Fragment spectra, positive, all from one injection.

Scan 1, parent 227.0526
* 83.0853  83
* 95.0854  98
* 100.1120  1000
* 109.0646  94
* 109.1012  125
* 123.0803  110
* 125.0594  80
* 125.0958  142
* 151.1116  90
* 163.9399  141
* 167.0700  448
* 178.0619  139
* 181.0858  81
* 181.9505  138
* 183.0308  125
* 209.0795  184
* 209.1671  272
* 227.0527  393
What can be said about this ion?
Small ions: 125.0594 C7H9O2+. Formula: undetermined. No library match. Elutes at 1.5 min.

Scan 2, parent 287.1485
* 69.0335  61 (C4H5O+)
* 113.0596  1000 (C6H9O2+ (C8H14O4 lost))
* 125.0597  48 (C7H9O2+ (C7H14O4 lost))
* 177.0675  104
* 223.0557  42
* 241.0016  48
What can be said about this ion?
[M+H]+ of C14H22O6; best candidate, uncertain: C=C(C)C(=O)OCCOCCOCCOC(=O)C(=C)C. Elutes at 1.5 min.
Candidates for C14H22O6 [M+H]+, with the chance of each: C=C(C)C(=O)OCCOCCOCCOC(=O)C(=C)C, p=0.55 | something else, p=0.45

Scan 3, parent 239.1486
* 59.0494  63 (C3H7O+ (C7H16O5 lost))
* 81.0697  62 (C6H9+ (C4H14O6 lost))
* 89.0596  1000 (C4H9O2+ (C6H14O4 lost))
* 95.0489  75 (C6H7O+ (C4H16O5 lost))
* 99.0440  70 (C5H7O2+ (C5H16O4 lost))
* 105.0335  217 (C7H5O+ (C3H18O5 lost))
* 133.0858  436 (C6H13O3+ (C4H10O3 lost))
* 153.0911  72 (C9H13O2+ (CH10O4 lost))
* 163.0753  165
* 177.1118  64 (C8H17O4+ (C2H6O2 lost))
* 179.1063  73
* 193.0843  68
* 195.1228  127 (C8H19O5+ (C2H4O lost))
* 199.0277  80
* 217.0377  305
* 221.1148  82
* 235.0486  131
* 239.1481  83 (C10H23O6+ (precursor))
Identity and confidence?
Tentatively pentaethylene glycol, OCCOCCOCCOCCOCCO or a related isomer (C10H22O6, [M+H]+). Elutes at 1.5 min.
Candidates for C10H22O6 [M+H]+, with the chance of each: pentaethylene glycol, OCCOCCOCCOCCOCCO, p=0.37 | something else, p=0.63

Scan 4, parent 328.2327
* 87.0441  57 (C4H7O2+)
* 89.0596  1000 (C4H9O2+)
* 90.0630  44
* 103.0388  231 (C4H7O3+)
* 103.0752  47 (C5H11O2+)
* 133.0858  643 (C6H13O3+ (C8H21NO4 lost))
* 177.1120  240 (C8H17O4+ (C6H17NO3 lost))
* 195.1224  43 (C8H19O5+ (C6H15NO2 lost))
* 239.1490  42 (C10H23O6+ (C4H11NO lost))
* 264.8733  47
* 265.1266  51
* 283.1748  865 (C12H27O7+ (C2H7N lost))
* 284.1104  45
* 284.1772  61
* 328.2357  63 (C14H34NO7+ (precursor))
Which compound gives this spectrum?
[M+NH4]+ of C14H30O7; best candidate, uncertain: CCOCCOCCOCCOCCOCCOCCO. Elutes at 1.8 min.
Candidates for C14H30O7 [M+NH4]+, with the chance of each: CCOCCOCCOCCOCCOCCOCCO, p=0.61 | something else, p=0.39

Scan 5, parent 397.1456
* 69.0697  14 (C5H9+)
* 70.0650  16
* 89.0595  17 (C4H9O2+)
* 120.0806  12
* 140.0680  53
* 144.1528  11
* 167.0703  184 (C9H11O3+)
* 184.0728  14
* 185.0418  26 (C6H10NaO5+)
* 233.0119  15
* 234.0860  144 (C11H15NaO4+•)
* 235.0939  164 (C11H16NaO4+ (C6H10O5 lost))
* 257.0660  11 (C11H13O7+ (C6H13NaO2 lost))
* 269.1114  12
* 277.0004  14
* 332.9346  26
* 350.9460  20
* 397.1456  1000 (C17H26NaO9+ (precursor))
What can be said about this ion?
Tentatively Dihydrosyringin, COc1cc(CCCO)cc(OC)c1OC1OC(CO)C(O)C(O)C1O or a related isomer (C17H26O9, [M+Na]+). Elutes at 1.5 min.
Candidates for C17H26O9 [M+Na]+, with the chance of each: Dihydrosyringin, COc1cc(CCCO)cc(OC)c1OC1OC(CO)C(O)C(O)C1O, p=0.41 | something else, p=0.59

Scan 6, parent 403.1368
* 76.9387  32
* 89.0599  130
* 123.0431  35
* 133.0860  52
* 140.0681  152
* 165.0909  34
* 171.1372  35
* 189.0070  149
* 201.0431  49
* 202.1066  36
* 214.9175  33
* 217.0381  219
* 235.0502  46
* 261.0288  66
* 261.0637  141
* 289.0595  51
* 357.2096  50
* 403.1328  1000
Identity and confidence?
Small ions: 165.0909 C10H13O2+, 133.0860 C6H13O3+, 89.0599 C4H9O2+. Formula: undetermined. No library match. Elutes at 1.7 min.

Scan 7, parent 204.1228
* 55.0544  71 (C4H7+ (C5H11NO4 lost))
* 60.0446  132
* 70.0651  103
* 81.0699  104 (C6H9+ (C3H9NO4 lost))
* 83.0855  176 (C6H11+ (C3H7NO4 lost))
* 87.0440  276 (C4H7O2+ (C5H11NO2 lost))
* 95.0855  114 (C7H11+ (C2H7NO4 lost))
* 115.0390  235 (C5H7O3+ (C4H11NO lost))
* 116.9659  93
* 123.0803  405 (C8H11O+ (CH7NO3 lost))
* 139.0752  117 (C8H11O2+ (CH7NO2 lost))
* 139.9821  1000
* 141.0909  137 (C8H13O2+ (CH5NO2 lost))
* 151.0752  371 (C9H11O2+ (2 H2O + NH3 lost))
* 160.0387  90
* 162.9978  117
* 169.0858  269 (C9H13O3+ (H2O + NH3 lost))
* 187.0965  353 (C9H15O4+ (NH3 lost))
What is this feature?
Likely formula C9H14O4 ([M+NH4]+, ion C9H18NO4+). Elutes at 1.7 min.

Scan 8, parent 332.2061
* 87.0439  51 (C4H7O2+)
* 105.0334  63 (C7H5O+)
* 137.0596  330 (C8H9O2+ (C8H21NO4 lost))
* 149.0595  1000 (C9H9O2+ (C7H21NO4 lost))
* 150.0632  54
* 167.0701  372 (C9H11O3+ (C7H19NO3 lost))
* 275.1101  52
* 332.2072  69 (C16H30NO6+ (precursor))
Which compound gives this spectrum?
Likely formula C16H26O6 ([M+NH4]+, ion C16H30NO6+). A better scan would help confirm this. Elutes at 1.5 min.

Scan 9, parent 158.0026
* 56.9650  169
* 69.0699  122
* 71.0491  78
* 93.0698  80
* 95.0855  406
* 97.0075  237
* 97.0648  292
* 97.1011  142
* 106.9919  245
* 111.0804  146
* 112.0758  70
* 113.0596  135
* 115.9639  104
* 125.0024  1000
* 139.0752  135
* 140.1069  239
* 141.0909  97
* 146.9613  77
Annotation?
Formula: undetermined. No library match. Elutes at 1.8 min.

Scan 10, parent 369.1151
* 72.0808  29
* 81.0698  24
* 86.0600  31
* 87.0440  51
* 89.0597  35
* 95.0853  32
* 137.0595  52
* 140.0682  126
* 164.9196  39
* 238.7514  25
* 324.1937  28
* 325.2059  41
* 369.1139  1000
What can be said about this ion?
Tentative composition C15H22NaO9+. A better scan would help confirm this. Elutes at 1.7 min.

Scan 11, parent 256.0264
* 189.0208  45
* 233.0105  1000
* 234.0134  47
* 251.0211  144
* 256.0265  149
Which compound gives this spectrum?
Likely iron adduct ion: FeC9H14NO4+. Elutes at 1.7 min.

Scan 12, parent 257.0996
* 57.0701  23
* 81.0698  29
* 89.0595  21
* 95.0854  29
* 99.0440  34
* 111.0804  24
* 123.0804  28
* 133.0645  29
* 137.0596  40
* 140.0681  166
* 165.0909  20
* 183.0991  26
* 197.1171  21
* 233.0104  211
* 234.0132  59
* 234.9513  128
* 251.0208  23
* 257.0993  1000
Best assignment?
Tentative composition C10H18NaO6+. Another ion of the same compound would help confirm this. Elutes at 1.8 min.

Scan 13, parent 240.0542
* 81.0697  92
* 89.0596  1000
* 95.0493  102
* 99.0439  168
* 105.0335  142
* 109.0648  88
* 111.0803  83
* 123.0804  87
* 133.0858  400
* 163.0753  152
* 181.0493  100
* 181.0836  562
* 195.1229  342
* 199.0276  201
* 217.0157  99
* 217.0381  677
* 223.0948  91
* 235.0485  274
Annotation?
Small ions: 133.0858 C6H13O3+, 123.0804 C8H11O+, 111.0803 C7H11O+, 109.0648 C7H9O+, 99.0439 C5H7O2+, 95.0493 C6H7O+, 89.0596 C4H9O2+, 81.0697 C6H9+. Formula: undetermined. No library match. Elutes at 1.5 min.

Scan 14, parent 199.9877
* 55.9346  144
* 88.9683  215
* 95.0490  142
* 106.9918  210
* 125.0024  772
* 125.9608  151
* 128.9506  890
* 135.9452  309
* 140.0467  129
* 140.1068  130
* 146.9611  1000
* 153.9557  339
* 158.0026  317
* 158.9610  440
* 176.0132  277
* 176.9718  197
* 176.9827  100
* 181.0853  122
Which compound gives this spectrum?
Likely iron adduct ion: FeC5H8N2O3+. Elutes at 1.5 min.

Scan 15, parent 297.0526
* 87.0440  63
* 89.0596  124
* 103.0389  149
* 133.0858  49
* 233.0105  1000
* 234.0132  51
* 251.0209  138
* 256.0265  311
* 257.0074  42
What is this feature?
Small ions: 103.0389 C4H7O3+, 89.0596 C4H9O2+, 87.0440 C4H7O2+. Formula: undetermined. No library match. Elutes at 1.5 min.

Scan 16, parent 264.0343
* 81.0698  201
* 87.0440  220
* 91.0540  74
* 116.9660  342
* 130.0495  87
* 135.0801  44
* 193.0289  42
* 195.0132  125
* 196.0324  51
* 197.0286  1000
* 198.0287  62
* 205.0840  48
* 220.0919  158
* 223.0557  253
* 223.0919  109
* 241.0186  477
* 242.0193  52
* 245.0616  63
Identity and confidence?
Small ions: 130.0495 C5H8NO3+. Formula: undetermined. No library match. Elutes at 1.6 min.

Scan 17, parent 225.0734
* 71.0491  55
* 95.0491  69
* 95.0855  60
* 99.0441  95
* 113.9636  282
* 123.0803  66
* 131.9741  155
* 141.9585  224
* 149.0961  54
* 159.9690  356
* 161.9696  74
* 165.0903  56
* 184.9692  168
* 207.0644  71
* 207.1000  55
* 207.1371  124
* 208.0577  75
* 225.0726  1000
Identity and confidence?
Tentative composition C9H14NaO5+. Another ion of the same compound would help confirm this. Much of the strong signal is not assigned to this ion. Elutes at 1.6 min.

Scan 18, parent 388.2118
* 70.0650  110 (C4H8N+)
* 72.0806  126 (C4H10N+)
* 73.0282  134 (C3H5O2+)
* 87.0438  766 (C4H7O2+)
* 89.0596  435
* 103.0385  113 (C4H7O3+)
* 113.0595  148 (C6H9O2+)
* 118.0861  181 (C5H12NO2+)
* 131.0699  153 (C6H11O3+)
* 133.0856  343
* 140.0680  1000
* 149.0240  105 (C8H5O3+)
* 163.0751  383 (C10H11O2+)
* 221.0593  755
* 254.1516  120 (C14H22O4+•)
* 255.1523  184
* 327.0806  132
* 364.9582  109
Identity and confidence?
Tentative composition C22H30NO5+. A better scan would help confirm this. Elutes at 1.7 min.
Candidates for C22H29NO5 [M+H]+, with the chance of each: COc1cc(COCC(O)CN2CCc3ccccc3C2)cc(OC)c1OC, p=0.18 | CCOC(=O)c1cc(C(C)(C)C)oc1CNC(=O)c1c(C)oc2c1CCCC2, p=0.04 | something else, p=0.78

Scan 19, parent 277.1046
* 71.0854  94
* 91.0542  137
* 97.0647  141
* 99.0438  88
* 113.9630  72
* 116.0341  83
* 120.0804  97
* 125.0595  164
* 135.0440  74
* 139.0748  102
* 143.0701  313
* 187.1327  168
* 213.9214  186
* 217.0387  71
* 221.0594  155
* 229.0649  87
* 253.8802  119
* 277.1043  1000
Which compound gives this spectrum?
Small ions: 143.0701 C7H11O3+, 125.0595 C7H9O2+, 120.0804 C8H10N+, 116.0341 C4H6NO3+, 99.0438 C5H7O2+, 97.0647 C6H9O+, 91.0542 C7H7+, 71.0854 C5H11+. Formula: undetermined. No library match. Elutes at 1.5 min.

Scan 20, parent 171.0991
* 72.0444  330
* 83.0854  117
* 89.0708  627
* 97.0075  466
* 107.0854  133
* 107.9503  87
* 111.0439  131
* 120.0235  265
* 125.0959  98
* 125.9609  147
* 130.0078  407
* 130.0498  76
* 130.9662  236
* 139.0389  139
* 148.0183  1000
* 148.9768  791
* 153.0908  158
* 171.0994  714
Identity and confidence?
Small ions: 111.0439 C6H7O2+. Formula: undetermined. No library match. Elutes at 1.5 min.

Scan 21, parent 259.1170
* 60.0559  76
* 93.0699  115 (C7H9+ (C5H10O6 lost))
* 111.0804  122 (C7H11O+ (C5H8O5 lost))
* 114.0914  163
* 121.0646  109 (C8H9O+ (C4H10O5 lost))
* 125.0597  88 (C7H9O2+ (C5H10O4 lost))
* 129.0544  138 (C6H9O3+ (C6H10O3 lost))
* 139.0753  573 (C8H11O2+ (C4H8O4 lost))
* 143.1066  101 (C8H15O2+ (C4H4O4 lost))
* 167.0701  328 (C9H11O3+ (C3H8O3 lost))
* 172.9419  101
* 185.0799  83 (C9H13O4+ (C3H6O2 lost))
* 190.9528  143
* 195.9582  121
* 213.9689  130
* 217.0381  153
* 217.9893  75
* 259.1158  1000 (C12H19O6+ (precursor))
Identity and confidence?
Tentative composition C12H19O6+. Elutes at 1.4 min.

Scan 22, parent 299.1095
* 87.0439  110 (C4H7O2+)
* 89.0596  372 (C4H9O2+)
* 133.0859  239 (C6H13O3+ (C6H7NaO4 lost))
* 177.1120  63 (C8H17O4+ (C4H3NaO3 lost))
* 185.0809  127 (C9H13O4+ (C3H7NaO3 lost))
* 194.0573  111 (C10H10O4+•)
* 197.0811  48 (C10H13O4+ (C2H7NaO3 lost))
* 217.0167  125
* 251.0916  45
* 253.1651  54
* 256.1151  64
* 259.0653  122
* 268.0714  59
* 281.0265  109
* 281.1362  74
* 282.0936  49
* 283.1749  113
* 299.1104  1000 (C12H20NaO7+ (precursor))
Best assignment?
Tentative composition C12H20NaO7+. The call may need more than this one scan. Elutes at 1.8 min.
Candidates for C12H20O7 [M+Na]+, with the chance of each: Triethyl citrate, CCOC(=O)CC(O)(CC(=O)OCC)C(=O)OCC, p=0.36 | something else, p=0.64

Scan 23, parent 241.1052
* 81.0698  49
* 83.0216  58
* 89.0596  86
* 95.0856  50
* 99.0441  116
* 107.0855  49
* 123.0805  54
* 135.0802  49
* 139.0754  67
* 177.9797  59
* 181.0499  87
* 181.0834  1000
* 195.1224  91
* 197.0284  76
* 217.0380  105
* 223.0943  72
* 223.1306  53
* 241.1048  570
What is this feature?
Precursor loses C2H4O2 to 181.0834. Small ions: 139.0754 C8H11O2+, 123.0805 C8H11O+, 99.0441 C5H7O2+, 89.0596 C4H9O2+. Formula: undetermined. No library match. Elutes at 1.6 min.

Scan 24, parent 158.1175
* 55.0545  94 (C4H7+ (C4H9NO2 lost))
* 69.0699  132 (C5H9+ (C3H7NO2 lost))
* 71.0491  118 (C4H7O+ (C4H9NO lost))
* 79.0178  93 (C5H3O+ (C3H13NO lost))
* 81.0699  97 (C6H9+ (C2H7NO2 lost))
* 95.0855  631 (C7H11+ (CH5NO2 lost))
* 97.0075  219
* 97.0647  352 (C6H9O+ (C2H7NO lost))
* 97.1012  226 (C7H13+ (CH3NO2 lost))
* 106.9918  282
* 113.0596  162 (C6H9O2+ (C2H7N lost))
* 123.0803  119 (C8H11O+ (H2O + NH3 lost))
* 125.0024  1000
* 128.9506  103
* 140.1069  423 (C8H14NO+ (H2O lost))
* 141.0909  199 (C8H13O2+ (NH3 lost))
* 146.9611  106
* 158.1172  247 (C8H16NO2+ (precursor))
Best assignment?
Composition C8H16NO2+; not identified further. Elutes at 1.6 min.

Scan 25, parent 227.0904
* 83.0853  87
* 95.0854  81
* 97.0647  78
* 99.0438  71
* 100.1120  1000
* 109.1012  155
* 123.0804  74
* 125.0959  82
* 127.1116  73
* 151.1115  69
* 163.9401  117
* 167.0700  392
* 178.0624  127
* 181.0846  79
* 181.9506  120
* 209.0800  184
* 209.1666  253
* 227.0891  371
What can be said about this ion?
Likely formula C11H14O5 ([M+H]+, ion C11H15O5+). Elutes at 1.8 min.

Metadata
Source given for the study: built environment
Acquired on: Q Exactive
Study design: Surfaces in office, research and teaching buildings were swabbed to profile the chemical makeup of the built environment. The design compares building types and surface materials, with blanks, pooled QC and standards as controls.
Method: C18 positive ESI Q Exactive Plus
Surface location: stair_handrail
Extract: 50% ethanol
Setting: research building
Material: metal surface swab
Dataset: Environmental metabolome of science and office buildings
